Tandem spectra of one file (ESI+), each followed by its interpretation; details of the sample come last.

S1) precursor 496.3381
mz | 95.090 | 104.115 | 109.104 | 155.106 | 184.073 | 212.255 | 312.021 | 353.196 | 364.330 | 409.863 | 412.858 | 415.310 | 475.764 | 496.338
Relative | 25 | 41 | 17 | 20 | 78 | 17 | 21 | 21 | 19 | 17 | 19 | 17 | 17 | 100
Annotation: Ion formula C24H51NO7P+; adduct and structure open. This scan alone may not settle the call. Retention time: 363 s.

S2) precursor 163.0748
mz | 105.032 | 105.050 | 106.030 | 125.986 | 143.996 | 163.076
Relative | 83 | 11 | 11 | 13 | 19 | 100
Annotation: Ion formula C10H11O2+; adduct and structure open. This scan alone may not settle the call. Some main peaks are unassigned, so the spectrum may be mixed. Retention time: 367 s.

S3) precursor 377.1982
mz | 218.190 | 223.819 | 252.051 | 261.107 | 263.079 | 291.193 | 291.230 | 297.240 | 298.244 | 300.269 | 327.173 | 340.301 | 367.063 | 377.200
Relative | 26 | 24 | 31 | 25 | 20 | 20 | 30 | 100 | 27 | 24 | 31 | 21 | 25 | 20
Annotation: Best ion formula, uncertain: C16H34NaO6S+. This ion alone may not settle the call. Some main peaks are unassigned, so the spectrum may be mixed. Retention time: 371 s.

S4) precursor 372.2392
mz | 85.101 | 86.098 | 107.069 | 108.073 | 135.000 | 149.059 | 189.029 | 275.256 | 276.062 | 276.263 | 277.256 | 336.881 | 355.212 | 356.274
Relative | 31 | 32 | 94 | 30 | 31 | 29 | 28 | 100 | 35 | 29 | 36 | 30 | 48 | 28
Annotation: Ion formula C16H38NO6S+; adduct and structure open. This scan alone may not settle the call. Retention time: 371 s.

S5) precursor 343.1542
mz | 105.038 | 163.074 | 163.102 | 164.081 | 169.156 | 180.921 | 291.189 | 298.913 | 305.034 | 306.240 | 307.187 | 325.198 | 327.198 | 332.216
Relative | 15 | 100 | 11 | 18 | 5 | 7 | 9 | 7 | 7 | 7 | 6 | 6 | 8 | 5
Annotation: [M+H]+ of C20H22O5; best candidate, uncertain: Di(propylene glycol) dibenzoate, CC(COCC(C)OC(=O)c1ccccc1)OC(=O)c1ccccc1. Likely class: Benzene and substituted derivatives. This scan alone may not settle the call. Estimated probability 0.57. Retention time: 371 s.
Possible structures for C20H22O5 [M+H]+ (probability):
Di(propylene glycol) dibenzoate, CC(COCC(C)OC(=O)c1ccccc1)OC(=O)c1ccccc1 57%
2-(2-benzoyloxypropoxy)propyl benzoate, CC(COC(=O)c1ccccc1)OCC(C)OC(=O)c1ccccc1 10%
3-(3-benzoyloxypropoxy)propyl benzoate, O=C(OCCCOCCCOC(=O)c1ccccc1)c1ccccc1 9%
2-(1-benzoyloxypropan-2-yloxy)propyl benzoate, CC(COC(=O)c1ccccc1)OC(C)COC(=O)c1ccccc1 8%
something else 16%

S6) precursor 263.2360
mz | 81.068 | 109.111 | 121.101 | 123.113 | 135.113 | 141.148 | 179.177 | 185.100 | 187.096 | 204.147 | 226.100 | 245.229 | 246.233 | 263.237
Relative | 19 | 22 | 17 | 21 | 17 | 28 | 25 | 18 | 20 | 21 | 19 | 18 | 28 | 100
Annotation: Best ion formula, uncertain: C18H31O+. Some main peaks are unassigned, so the spectrum may be mixed. Retention time: 376 s.

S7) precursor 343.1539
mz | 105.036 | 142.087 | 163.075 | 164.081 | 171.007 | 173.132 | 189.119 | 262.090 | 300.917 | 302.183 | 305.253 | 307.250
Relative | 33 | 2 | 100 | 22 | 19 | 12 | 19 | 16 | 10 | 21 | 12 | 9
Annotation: Ion formula C20H23O5+; adduct and structure open. This scan alone may not settle the call. Retention time: 387 s.

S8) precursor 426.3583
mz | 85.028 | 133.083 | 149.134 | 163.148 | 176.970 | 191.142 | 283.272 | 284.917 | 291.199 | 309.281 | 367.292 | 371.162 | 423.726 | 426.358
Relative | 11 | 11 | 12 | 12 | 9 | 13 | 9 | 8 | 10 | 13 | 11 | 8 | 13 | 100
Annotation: Best ion formula, uncertain: C25H48NO4+. This scan alone may not settle the call. Retention time: 387 s.

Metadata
Organism: Homo sapiens
Mass spectrometer: maXis
Study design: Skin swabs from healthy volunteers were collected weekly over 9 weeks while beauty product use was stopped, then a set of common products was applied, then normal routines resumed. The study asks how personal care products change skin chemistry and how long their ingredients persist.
Material: skin swab, Armpit
Method: C18 positive ESI, maXis Q-TOF
Treatment: personal products resumed
Time: week 8
Clinical group: healthy
Project: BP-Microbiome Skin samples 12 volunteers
